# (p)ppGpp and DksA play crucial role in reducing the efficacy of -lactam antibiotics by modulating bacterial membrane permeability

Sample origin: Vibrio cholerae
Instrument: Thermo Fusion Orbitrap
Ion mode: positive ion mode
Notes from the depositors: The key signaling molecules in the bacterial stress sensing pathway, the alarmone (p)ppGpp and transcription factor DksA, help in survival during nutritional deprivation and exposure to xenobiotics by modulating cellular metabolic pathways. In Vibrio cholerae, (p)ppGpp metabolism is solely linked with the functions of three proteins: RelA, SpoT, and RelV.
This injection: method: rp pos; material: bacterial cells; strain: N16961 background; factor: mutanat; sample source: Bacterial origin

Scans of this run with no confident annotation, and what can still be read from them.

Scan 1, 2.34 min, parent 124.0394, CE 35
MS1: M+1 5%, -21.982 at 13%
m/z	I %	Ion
58.8913	6
61.0205	7
67.9257	6
78.0341	8	C5H4N+ (loss of CH2O2)
80.0499	40	C5H6N+ (loss of CO2)
96.0450	40	C5H6NO+ (loss of CO)
106.8935	7
118.0721	7
124.0398	100	precursor
-> [M+H]+ of C6H5NO2, probably nicotinic acid, O=C(O)c1cccnc1. Class: Pyridines and derivatives.
Candidates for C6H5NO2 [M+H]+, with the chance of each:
- nicotinic acid, O=C(O)c1cccnc1, p=71%
- Isonicotinic acid, O=C(O)c1ccncc1, p=7%
- 1,4-dihydrofuro[3,4-b]pyrrol-6-one, O=C1OCc2cc[nH]c21, p=3%
- something else, p=19%

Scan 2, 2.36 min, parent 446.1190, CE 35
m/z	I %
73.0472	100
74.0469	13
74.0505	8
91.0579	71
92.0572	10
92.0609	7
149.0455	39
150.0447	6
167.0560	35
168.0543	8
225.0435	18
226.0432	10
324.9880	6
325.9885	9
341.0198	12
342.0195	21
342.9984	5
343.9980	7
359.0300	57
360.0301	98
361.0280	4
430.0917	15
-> Reads as siloxane background ion.

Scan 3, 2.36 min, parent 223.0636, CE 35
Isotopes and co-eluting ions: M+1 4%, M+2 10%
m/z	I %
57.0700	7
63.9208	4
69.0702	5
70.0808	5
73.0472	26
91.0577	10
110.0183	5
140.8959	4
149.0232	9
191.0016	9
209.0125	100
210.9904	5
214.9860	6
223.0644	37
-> Reads as metal adduct ion.

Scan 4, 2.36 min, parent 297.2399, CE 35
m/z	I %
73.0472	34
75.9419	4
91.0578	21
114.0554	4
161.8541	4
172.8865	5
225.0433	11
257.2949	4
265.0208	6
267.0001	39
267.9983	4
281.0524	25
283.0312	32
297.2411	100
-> Composition C16H34NaO3+; not identified further. This ion alone may not settle the call. Some main peaks are unassigned, so the spectrum may be mixed. The spectrum may be mixed.

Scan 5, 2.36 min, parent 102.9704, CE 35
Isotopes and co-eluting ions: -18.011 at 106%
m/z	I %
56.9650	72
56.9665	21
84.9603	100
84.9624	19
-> Reads as inorganic or metal-containing ion.

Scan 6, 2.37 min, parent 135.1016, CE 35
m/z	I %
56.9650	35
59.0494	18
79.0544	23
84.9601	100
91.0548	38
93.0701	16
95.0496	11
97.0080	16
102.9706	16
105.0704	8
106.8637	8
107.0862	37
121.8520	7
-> Tentative composition C6H15O3+. Some main peaks are unassigned, so the spectrum may be mixed. The spectrum may be mixed.

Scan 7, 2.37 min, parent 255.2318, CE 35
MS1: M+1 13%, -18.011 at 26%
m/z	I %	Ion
55.0545	71	C4H7+
57.0701	81	C4H9+
65.9331	22
66.9873	23
67.0545	38	C5H7+
69.0701	100	C5H9+
71.0859	40	C5H11+
81.0701	62	C6H9+
83.0858	81	C6H11+
94.9865	24
95.0859	24	C7H11+
97.1015	38	C7H13+
149.9738	29
149.9829	32
149.9995	31
150.0086	26
183.0591	23
-> Composition C16H31O2+; not identified further. A better scan would help confirm this.

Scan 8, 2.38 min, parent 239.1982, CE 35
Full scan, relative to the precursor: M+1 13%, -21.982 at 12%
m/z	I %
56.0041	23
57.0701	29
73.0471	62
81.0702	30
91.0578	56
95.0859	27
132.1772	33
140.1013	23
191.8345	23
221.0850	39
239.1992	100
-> Reads as siloxane background ion.

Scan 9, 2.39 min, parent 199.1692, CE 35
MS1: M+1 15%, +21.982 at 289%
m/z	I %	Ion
54.0119	2
55.0546	19	C4H7+
57.0701	8	C4H9+
59.9096	2
67.0545	4
67.9988	2
69.0703	100	C5H9+
71.0494	3
71.0859	3
74.0968	11
83.0858	6	C6H11+
97.0652	2
111.1173	36	C8H15+ (loss of C4H8O2)
163.1481	2
168.9747	3
174.9851	3
191.8418	2
-> Likely formula C12H22O2 ([M+H]+, ion C12H23O2+).

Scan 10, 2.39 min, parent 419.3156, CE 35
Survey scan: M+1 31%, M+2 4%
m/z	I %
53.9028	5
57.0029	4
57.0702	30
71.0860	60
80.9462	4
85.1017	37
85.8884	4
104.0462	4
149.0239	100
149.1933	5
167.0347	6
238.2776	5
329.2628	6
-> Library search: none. Candidate ion formulas, none certain: C26H43O4+ 0.84. If right, neutral C26H42O4, [M+H]+. If C26H43O4+: assigned ions: 167.0347 C8H7O4+, 149.0239 C8H5O3+, 85.1017 C6H13+, 71.0860 C5H11+, 57.0702 C4H9+.

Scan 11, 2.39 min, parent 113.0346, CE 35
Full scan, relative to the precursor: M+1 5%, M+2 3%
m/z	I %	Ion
67.0544	37
70.0291	74	C3H4NO+ (loss of HNCO)
75.0177	9
95.0242	9	C4H3N2O+ (loss of H2O)
95.0858	40
96.0085	43	C4H2NO2+ (loss of NH3)
100.0103	10
113.0351	100	precursor
-> Likely Uracil, O=c1cc[nH]c(=O)[nH]1 or a close isomer (C4H4N2O2, [M+H]+). Class: Diazines.
Candidates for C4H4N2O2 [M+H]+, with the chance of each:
- Uracil, O=c1cc[nH]c(=O)[nH]1, p=38%
- something else, p=62%

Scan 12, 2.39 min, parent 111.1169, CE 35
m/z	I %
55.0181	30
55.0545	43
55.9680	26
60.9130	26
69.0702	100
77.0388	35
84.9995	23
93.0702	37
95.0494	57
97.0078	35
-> Composition C8H15+; not identified further. The spectrum may be mixed.

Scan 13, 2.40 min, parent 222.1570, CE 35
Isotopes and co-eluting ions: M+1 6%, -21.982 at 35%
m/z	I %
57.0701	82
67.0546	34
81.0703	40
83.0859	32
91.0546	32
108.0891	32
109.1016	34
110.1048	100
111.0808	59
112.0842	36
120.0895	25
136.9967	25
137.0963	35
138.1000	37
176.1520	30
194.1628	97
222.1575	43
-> Composition C14H21O2+; not identified further. The selected precursor is its M+1 isotope peak.

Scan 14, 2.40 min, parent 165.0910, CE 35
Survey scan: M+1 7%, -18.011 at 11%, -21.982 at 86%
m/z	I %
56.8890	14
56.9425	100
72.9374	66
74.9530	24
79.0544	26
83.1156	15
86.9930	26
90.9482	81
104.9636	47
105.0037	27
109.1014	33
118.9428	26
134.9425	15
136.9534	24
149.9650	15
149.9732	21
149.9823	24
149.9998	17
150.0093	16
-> Tentative composition C10H13O2+. Some main peaks are unassigned, so the spectrum may be mixed.

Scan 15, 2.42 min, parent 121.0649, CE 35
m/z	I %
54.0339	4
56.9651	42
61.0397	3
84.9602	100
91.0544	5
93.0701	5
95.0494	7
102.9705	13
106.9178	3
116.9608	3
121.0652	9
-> Tentative composition C8H9O+. The call may need more than this one scan. Some main peaks are unassigned, so the spectrum may be mixed. The spectrum may be mixed.
